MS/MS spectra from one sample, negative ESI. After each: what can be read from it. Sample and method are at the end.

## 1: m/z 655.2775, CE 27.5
179.0346/100% <C9H7O4->; 135.0445/87% <C8H7O2->; 655.2770/19% <precursor>; 341.0884/11% <C15H17O9->; 180.0380/5%; 136.0478/4%; 134.0367/3%; 433.2606/2%; 59.0126/2%
Annotation: Tentative composition C35H43O12-.

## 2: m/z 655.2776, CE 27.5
135.0445/100% <C8H7O2->; 179.0346/96% <C9H7O4->; 341.0884/25% <C15H17O9->; 655.2812/19% <precursor>; 180.0378/5%; 93.0336/4%; 136.0479/4%; 134.0366/4%; 347.1876/3%; 150.0680/2%; 173.0452/2%
Annotation: Tentative composition C35H43O12-.

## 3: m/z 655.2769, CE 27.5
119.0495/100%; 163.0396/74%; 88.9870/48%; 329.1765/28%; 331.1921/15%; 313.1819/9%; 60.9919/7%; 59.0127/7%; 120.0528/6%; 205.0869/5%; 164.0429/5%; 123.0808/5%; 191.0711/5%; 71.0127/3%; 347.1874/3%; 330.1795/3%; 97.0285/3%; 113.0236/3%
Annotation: Tentative composition C35H43O12-.

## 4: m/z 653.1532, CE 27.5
653.1526/100% <precursor>; 315.0516/87% <C16H11O7->; 299.0204/71%; 271.0254/59%; 314.0439/49% <C16H10O7-•>; 300.0278/45% <C15H8O7-•>; 243.0301/35% <C13H7O5->; 255.0302/22%; 323.0774/20% <C15H15O8->; 161.0241/11% <C9H5O3->; 329.0674/10% <C17H13O7->; 199.0400/9% <C12H7O3->; 175.0395/9%; 227.0352/8% <C13H7O4->; 59.0126/8%; 285.0406/8% <C15H9O6->; 160.0161/7%; 151.0031/7%
Annotation: Tentatively isorhamnetin 3-O-(6"-O-feruloyl)-glucoside, COc1cc(C=CC(=O)OCC2OC(Oc3c(-c4ccc(O)c(OC)c4)oc4cc(O)cc(O)c4c3=O)C(O)C(O)C2O)ccc1O or a related isomer (C32H30O15, [M-H]-). Class: Flavonoids.

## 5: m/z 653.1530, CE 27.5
283.0255/100%; 191.0559/95% <C7H11O6->; 315.0518/67% <C16H11O7->; 255.0303/60%; 337.0937/34% <C16H17O8->; 284.0315/21%; 93.0335/13%; 183.0448/10% <C12H7O2->; 178.9984/9%; 151.0032/9%; 256.0352/8%; 227.0352/7% <C13H7O4->; 152.0110/6%; 316.0550/6%; 163.0395/5% <C9H7O3->; 85.0284/5%; 173.0452/5% <C7H9O5->; 211.0399/5% <C13H7O3->
Annotation: Tentative composition C32H29O15-.

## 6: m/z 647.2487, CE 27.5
57.0334/100%; 99.0442/99%; 59.0126/91%; 413.1460/65%; 125.0237/39% <C4H3N3O2-•>; 101.0235/38%; 311.1142/19%; 269.1035/18%; 71.0127/16%; 233.0950/14%; 78.9579/14%; 161.0451/11%; 96.9687/10%; 85.0284/9%; 113.0235/8%; 73.0284/8%; 414.1495/8%; 143.0343/6%
Annotation: Tentative composition C33H39N6O4S2-.

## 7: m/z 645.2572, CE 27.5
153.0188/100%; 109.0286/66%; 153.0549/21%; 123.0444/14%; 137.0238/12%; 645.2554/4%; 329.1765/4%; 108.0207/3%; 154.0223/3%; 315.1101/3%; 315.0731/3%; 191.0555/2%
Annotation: Candidate ion formulas, none certain: C34H37N4O9-, score 0.09.

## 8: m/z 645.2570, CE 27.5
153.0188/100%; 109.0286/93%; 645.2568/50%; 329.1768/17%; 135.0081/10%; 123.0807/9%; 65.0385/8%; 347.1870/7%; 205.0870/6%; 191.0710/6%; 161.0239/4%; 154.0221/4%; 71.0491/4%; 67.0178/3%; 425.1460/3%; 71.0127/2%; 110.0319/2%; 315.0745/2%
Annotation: Candidate ion formulas, none certain: C34H37N4O9-, score 0.09.

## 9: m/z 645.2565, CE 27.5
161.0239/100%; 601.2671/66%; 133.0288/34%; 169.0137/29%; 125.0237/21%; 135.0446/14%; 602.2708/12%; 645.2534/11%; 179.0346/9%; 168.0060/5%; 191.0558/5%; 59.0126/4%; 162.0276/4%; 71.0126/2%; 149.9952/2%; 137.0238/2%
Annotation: Mass differences fit CO2 to 601.2671. Candidate ion formulas, none certain: C34H37N4O9-, score 0.09.

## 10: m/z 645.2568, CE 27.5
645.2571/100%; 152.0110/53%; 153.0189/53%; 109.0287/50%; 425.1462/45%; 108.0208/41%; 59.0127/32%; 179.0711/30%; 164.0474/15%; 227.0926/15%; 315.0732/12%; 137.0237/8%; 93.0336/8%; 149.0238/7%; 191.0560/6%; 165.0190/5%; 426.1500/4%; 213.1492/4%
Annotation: Small ions: 108.0208 C4H2N3O-. Candidate ion formulas, none certain: C27H42N4O12P-, score 0.08.

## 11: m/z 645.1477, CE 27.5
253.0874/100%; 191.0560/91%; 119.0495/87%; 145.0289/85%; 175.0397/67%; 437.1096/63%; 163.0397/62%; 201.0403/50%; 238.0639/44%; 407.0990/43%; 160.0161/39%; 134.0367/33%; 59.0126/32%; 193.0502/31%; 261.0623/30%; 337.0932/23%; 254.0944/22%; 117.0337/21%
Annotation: Candidate ion formulas, none certain: C31H25N4O12-, score 0.09.

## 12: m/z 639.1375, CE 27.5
283.0256/100%; 301.0362/93% <C15H9O7->; 255.0304/45%; 163.0396/33% <C9H7O3->; 273.0413/26% <C14H9O6->; 245.0460/20% <C13H9O5->; 151.0031/16%; 119.0495/13% <C8H7O->; 337.0939/11% <C16H17O8->; 93.0336/9%; 284.0291/9%; 302.0394/9%; 206.9934/8%; 178.9983/7%; 107.0131/6%; 191.0557/6% <C7H11O6->; 257.0464/6% <C14H9O5->; 183.0450/6% <C12H7O2->
Annotation: C31H27O15-; most likely C31H28O15 as [M-H]-. No structure assigned.

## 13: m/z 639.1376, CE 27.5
283.0255/100%; 301.0362/99% <C15H9O7->; 255.0304/52%; 163.0396/34% <C9H7O3->; 273.0411/25% <C14H9O6->; 245.0458/20% <C13H9O5->; 151.0031/19%; 119.0495/16%; 337.0941/13% <C16H17O8->; 93.0336/12%; 59.0127/11%; 302.0396/9%; 284.0294/8%; 125.0237/8% <C6H5O3->; 191.0559/8% <C7H11O6->; 107.0129/7%; 206.9935/7%; 183.0449/6% <C12H7O2->
Annotation: C31H27O15-; most likely C31H28O15 as [M-H]-. No structure assigned.

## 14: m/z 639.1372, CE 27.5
301.0359/100% <C15H9O7->; 283.0254/82%; 273.0409/53% <C14H9O6->; 255.0303/42%; 245.0457/36% <C13H9O5->; 151.0031/29%; 191.0559/26% <C7H11O6->; 93.0336/16%; 206.9935/14%; 351.0514/10% <C19H11O7->; 107.0129/10%; 178.9982/9%; 284.0291/8%; 152.0111/8%; 257.0459/8% <C14H9O5->; 302.0385/8%; 183.0448/7% <C12H7O2->; 65.0021/6%
Annotation: C31H27O15-; most likely C31H28O15 as [M-H]-. No structure assigned.

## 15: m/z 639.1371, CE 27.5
639.1369/100% <precursor>; 300.0281/95% <C15H8O7-•>; 271.0254/54%; 315.0516/40% <C16H11O7->; 301.0349/34% <C15H9O7->; 161.0239/29% <C9H5O3->; 463.0893/26% <C21H19O12->; 255.0302/25%; 299.0207/15%; 151.0031/14%; 323.0776/14% <C15H15O8->; 243.0302/13% <C13H7O5->; 135.0445/13% <C8H7O2->; 314.0444/13% <C16H10O7-•>; 179.0345/10% <C9H7O4->; 272.0314/8%; 133.0289/7% <C8H5O2->; 61.9872/5%
Annotation: Tentatively Quercetin-3-O-(6"-feruloyl)-.beta.-galactopyranoside, COc1cc(C=CC(=O)OCC2OC(Oc3c(-c4ccc(O)c(O)c4)oc4cc(O)cc(O)c4c3=O)C(O)C(O)C2O)ccc1O or a related isomer (C31H28O15, [M-H]-).
Chance of each structure for C31H28O15 [M-H]-: Quercetin-3-O-(6"-feruloyl)-.beta.-galactopyranoside, COc1cc(C=CC(=O)OCC2OC(Oc3c(-c4ccc(O)c(O)c4)oc4cc(O)cc(O)c4c3=O)C(O)C(O)C2O)ccc1O: 38% | COc1ccc(C=CC(=O)OCC2OC(Oc3c(-c4ccc(O)c(O)c4)oc4cc(O)cc(O)c4c3=O)C(O)C(O)C2O)cc1O (in silico): 3% | something else: 59%

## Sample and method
Organism listed for the study: Solidago canadensis
Mass spectrometer: Q Exactive
Dataset: Reference metabolome of Solidago canadensis, several tissues, redundant spectra removed
